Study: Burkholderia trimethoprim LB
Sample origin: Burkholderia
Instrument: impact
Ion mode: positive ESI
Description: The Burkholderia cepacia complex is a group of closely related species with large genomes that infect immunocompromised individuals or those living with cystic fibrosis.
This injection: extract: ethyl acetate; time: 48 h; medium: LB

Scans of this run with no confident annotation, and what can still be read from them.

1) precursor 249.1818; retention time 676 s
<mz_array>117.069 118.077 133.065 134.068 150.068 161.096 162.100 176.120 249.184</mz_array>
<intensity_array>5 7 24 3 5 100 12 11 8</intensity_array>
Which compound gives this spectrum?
Likely formula C16H24O2 ([M+H]+, ion C16H25O2+). Likely class: Organooxygen compounds.
Peak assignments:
117.069 C9H9+
133.065 C9H9O+
161.096 C11H13O+ (loss of C5H12O)
249.184 precursor

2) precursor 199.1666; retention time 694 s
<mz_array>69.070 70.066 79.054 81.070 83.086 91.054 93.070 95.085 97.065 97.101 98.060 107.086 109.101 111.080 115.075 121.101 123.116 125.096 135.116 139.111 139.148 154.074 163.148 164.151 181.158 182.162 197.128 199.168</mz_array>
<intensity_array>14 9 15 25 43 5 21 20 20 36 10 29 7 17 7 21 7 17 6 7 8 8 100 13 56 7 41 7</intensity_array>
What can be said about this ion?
Likely formula C12H22O2 ([M+H]+, ion C12H23O2+).
Peak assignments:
69.070 C5H9+
79.054 C6H7+
81.070 C6H9+
83.086 C6H11+
91.054 C7H7+
93.070 C7H9+
95.085 C7H11+
97.065 C6H9O+
97.101 C7H13+
107.086 C8H11+ (loss of C4H12O2)
109.101 C8H13+ (loss of C4H10O2)
111.080 C7H11O+ (loss of C5H12O)
115.075 C6H11O2+ (loss of C6H12)
121.101 C9H13+ (loss of C3H10O2)
123.116 C9H15+ (loss of C3H8O2)
125.096 C8H13O+ (loss of C4H10O)
135.116 C10H15+ (loss of C2H8O2)
139.111 C9H15O+ (loss of C3H8O)
139.148 C10H19+ (loss of C2H4O2)
163.148 C12H19+ (loss of 2 H2O)
181.158 C12H21O+ (loss of H2O)
199.168 precursor

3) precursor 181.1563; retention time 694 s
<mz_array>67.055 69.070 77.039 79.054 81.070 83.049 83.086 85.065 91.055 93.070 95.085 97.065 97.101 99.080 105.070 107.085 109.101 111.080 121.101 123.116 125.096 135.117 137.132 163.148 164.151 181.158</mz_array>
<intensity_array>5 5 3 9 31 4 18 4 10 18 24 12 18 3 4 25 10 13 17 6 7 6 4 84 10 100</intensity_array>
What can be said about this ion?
Likely 5-Dodecanolide, CCCCCCCC1CCCC(=O)O1 or a close isomer (C12H22O2, [M+H-H2O]+).
Peak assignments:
67.055 C5H7+
69.070 C5H9+
79.054 C6H7+
81.070 C6H9+
83.049 C5H7O+ (loss of C7H14)
83.086 C6H11+ (loss of C6H10O)
85.065 C5H9O+ (loss of C7H12)
91.055 C7H7+ (loss of C5H14O)
93.070 C7H9+ (loss of C5H12O)
95.085 C7H11+ (loss of C5H10O)
97.065 C6H9O+ (loss of C6H12)
97.101 C7H13+ (loss of C5H8O)
107.085 C8H11+ (loss of C4H10O)
109.101 C8H13+ (loss of C4H8O)
111.080 C7H11O+ (loss of C5H10)
121.101 C9H13+ (loss of C3H8O)
123.116 C9H15+ (loss of C3H6O)
125.096 C8H13O+ (loss of C4H8)
135.117 C10H15+ (loss of C2H6O)
137.132 C10H17+ (loss of C2H4O)
163.148 C12H19+ (loss of H2O)
181.158 precursor

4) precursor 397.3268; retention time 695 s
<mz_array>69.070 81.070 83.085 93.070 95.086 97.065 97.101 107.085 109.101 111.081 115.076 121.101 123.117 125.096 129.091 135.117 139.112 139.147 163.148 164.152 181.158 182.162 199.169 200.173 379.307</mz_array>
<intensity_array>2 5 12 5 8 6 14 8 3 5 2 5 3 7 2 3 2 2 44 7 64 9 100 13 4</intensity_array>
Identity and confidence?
Tentative composition C24H45O4+. Another ion of the same compound would help confirm this.
Peak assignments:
81.070 C6H9+
83.085 C6H11+
93.070 C7H9+
95.086 C7H11+
97.065 C6H9O+
97.101 C7H13+
107.085 C8H11+
111.081 C7H11O+
121.101 C9H13+
125.096 C8H13O+
163.148 C12H19+
181.158 C12H21O+
199.169 C12H23O2+

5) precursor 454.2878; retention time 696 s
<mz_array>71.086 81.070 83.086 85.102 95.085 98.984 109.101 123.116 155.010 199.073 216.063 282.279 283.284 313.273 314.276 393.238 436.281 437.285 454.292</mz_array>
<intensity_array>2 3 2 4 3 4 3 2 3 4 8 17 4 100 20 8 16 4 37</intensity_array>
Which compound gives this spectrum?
Tentatively the lipid LPE 16:0 (C21H44NO7P, [M+H]+).
Peak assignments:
85.102 C6H13+
98.984 H4O4P+
199.073 C6H16O5P+
216.063 C5H15NO6P+
282.279 C18H36NO+
313.273 C19H37O3+
393.238 C19H38O6P+ (loss of C2H7NO)
436.281 C21H43NO6P+ (loss of H2O)
454.292 precursor

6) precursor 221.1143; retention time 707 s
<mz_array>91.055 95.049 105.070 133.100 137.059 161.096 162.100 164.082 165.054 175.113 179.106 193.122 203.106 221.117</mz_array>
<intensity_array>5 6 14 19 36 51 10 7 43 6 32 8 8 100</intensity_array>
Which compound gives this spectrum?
Likely formula C13H16O3 ([M+H]+, ion C13H17O3+).
Possible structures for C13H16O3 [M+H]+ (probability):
CC(=O)C=CC12OC1(C)C=CC(=O)C2(C)C, p=29%
7-tert-butyl-1-oxaspiro[4.5]deca-6,9-diene-2,8-dione, CC(C)(C)C1=CC2(C=CC1=O)CCC(=O)O2, p=5%
something else, p=66%
Peak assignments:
91.055 C7H7+
95.049 C6H7O+
105.070 C8H9+
133.100 C10H13+ (loss of C3H4O3)
137.059 C8H9O2+ (loss of C5H8O)
161.096 C11H13O+ (loss of C2H4O2)
165.054 C9H9O3+ (loss of C4H8)
175.113 C12H15O+ (loss of CH2O2)
179.106 C11H15O2+ (loss of C2H2O)
193.122 C12H17O2+ (loss of CO)
203.106 C13H15O2+ (loss of H2O)
221.117 precursor

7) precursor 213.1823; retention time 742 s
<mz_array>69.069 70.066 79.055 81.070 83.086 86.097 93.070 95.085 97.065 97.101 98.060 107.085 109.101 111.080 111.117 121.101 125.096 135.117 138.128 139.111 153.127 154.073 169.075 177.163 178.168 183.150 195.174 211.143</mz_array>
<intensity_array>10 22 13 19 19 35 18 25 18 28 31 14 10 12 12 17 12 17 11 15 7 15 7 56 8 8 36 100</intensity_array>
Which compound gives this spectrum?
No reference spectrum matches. No formula scored well. Low-mass fragments fit 138.128 C9H16N+.

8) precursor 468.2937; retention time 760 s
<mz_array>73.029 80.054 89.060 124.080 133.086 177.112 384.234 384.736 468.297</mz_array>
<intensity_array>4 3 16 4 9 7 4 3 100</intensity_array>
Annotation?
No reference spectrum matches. Tentative formulas, best first: C23H43NNaO7+ (score 0.13, explains 73%). Low-mass fragments fit 89.060 C4H9O2+, 73.029 C3H5O2+. Possible markers: 89.060 (polyethylene glycol unit).

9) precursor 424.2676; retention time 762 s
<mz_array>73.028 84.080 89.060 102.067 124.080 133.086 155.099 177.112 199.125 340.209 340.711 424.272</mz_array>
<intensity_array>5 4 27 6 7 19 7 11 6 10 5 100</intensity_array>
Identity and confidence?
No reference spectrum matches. No formula scored well. Low-mass fragments fit 89.060 C4H9O2+, 84.080 C5H10N+, 73.028 C3H5O2+. Possible markers: 89.060 (polyethylene glycol unit).

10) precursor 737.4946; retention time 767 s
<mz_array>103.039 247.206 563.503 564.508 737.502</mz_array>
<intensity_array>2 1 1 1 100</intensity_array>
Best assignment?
Tentative composition C36H74NaO13+. Another ion of the same compound would help confirm this.
Peak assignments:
103.039 C4H7O3+
247.206 C17H27O+
563.503 C34H68NaO4+
737.502 precursor

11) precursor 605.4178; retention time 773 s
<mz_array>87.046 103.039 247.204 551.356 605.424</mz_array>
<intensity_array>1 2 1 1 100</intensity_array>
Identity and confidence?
Likely formula C30H62O10 ([M+Na]+, ion C30H62NaO10+). Another ion of the same compound would help confirm this.
Peak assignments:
103.039 C4H7O3+
605.424 precursor

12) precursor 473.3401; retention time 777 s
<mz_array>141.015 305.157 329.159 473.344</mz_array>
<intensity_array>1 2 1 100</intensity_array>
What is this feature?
Likely formula C24H50O7 ([M+Na]+, ion C24H50NaO7+). Likely class: Organooxygen compounds. Another ion of the same compound would help confirm this.
Peak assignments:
305.157 C12H26NaO7+
473.344 precursor

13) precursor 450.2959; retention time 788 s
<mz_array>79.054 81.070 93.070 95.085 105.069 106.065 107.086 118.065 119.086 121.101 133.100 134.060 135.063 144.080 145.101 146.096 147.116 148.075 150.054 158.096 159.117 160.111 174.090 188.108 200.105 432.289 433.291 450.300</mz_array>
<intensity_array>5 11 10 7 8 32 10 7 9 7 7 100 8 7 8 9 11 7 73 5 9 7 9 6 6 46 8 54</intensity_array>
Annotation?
Tentative composition C29H40NO3+.
Peak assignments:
79.054 C6H7+
81.070 C6H9+
93.070 C7H9+
95.085 C7H11+
105.069 C8H9+
106.065 C7H8N+
107.086 C8H11+
118.065 C8H8N+
119.086 C9H11+
121.101 C9H13+
133.100 C10H13+
134.060 C8H8NO+
144.080 C10H10N+
145.101 C11H13+
146.096 C10H12N+
147.116 C11H15+
148.075 C9H10NO+
150.054 C8H8NO2+
158.096 C11H12N+
159.117 C12H15+
160.111 C11H14N+
174.090 C11H12NO+
188.108 C12H14NO+
200.105 C13H14NO+
432.289 C29H38NO2+ (loss of H2O)
450.300 precursor

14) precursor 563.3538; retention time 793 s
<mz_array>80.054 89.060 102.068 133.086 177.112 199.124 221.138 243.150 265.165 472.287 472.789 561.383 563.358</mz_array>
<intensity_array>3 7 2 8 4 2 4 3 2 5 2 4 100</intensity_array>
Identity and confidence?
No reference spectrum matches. No formula scored well. Mass differences fit C3H9NO2 to 472.287. Low-mass fragments fit 89.060 C4H9O2+. Possible markers: 89.060 (polyethylene glycol unit).

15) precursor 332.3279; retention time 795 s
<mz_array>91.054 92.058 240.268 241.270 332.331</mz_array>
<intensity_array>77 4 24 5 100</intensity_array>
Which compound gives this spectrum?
Likely Benzyl-dimethyl-tetradecylammonium, CCCCCCCCCCCCCC[N+](C)(C)Cc1ccccc1 or a close isomer (C23H42N, [M]+). This scan alone may not settle the call.
Possible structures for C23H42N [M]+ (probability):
Benzyl-dimethyl-tetradecylammonium, CCCCCCCCCCCCCC[N+](C)(C)Cc1ccccc1, p=76%
something else, p=24%
Peak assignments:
91.054 C7H7+
240.268 C16H34N+ (loss of C7H8)
332.331 precursor

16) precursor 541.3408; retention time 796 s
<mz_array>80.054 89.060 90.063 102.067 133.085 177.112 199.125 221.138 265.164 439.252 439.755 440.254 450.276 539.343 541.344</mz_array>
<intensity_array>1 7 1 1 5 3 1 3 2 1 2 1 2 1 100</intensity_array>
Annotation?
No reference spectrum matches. No formula scored well. Mass differences fit C3H9NO2 to 450.276. Low-mass fragments fit 89.060 C4H9O2+. Possible markers: 89.060 (polyethylene glycol unit).

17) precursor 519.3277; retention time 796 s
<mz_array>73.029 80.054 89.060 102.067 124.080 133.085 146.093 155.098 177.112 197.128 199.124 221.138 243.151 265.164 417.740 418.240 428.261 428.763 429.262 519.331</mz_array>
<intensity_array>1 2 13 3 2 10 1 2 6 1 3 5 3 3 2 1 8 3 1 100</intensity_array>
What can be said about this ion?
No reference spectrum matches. Tentative formulas, best first: C25H47N2O9+ (score 0.16, explains 78%). Mass differences fit C3H9NO2 to 428.261. Low-mass fragments fit 89.060 C4H9O2+, 73.029 C3H5O2+. Possible markers: 89.060 (polyethylene glycol unit).

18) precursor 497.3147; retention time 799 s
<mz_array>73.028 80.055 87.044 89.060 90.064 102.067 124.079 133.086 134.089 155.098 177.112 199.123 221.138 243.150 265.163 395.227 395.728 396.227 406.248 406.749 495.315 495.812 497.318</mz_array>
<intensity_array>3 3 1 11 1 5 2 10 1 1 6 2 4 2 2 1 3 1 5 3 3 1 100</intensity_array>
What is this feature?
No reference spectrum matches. No formula scored well. Low-mass fragments fit 89.060 C4H9O2+, 87.044 C4H7O2+, 73.028 C3H5O2+. Possible markers: 89.060 (polyethylene glycol unit).

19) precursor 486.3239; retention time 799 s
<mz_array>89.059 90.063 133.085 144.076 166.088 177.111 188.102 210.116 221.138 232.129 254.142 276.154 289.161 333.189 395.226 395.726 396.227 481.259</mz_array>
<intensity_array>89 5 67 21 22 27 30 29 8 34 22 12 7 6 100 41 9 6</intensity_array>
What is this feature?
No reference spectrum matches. No formula scored well. Low-mass fragments fit 144.076 C5H10N3O2+, 89.059 C4H9O2+. Possible markers: 89.059 (polyethylene glycol unit).
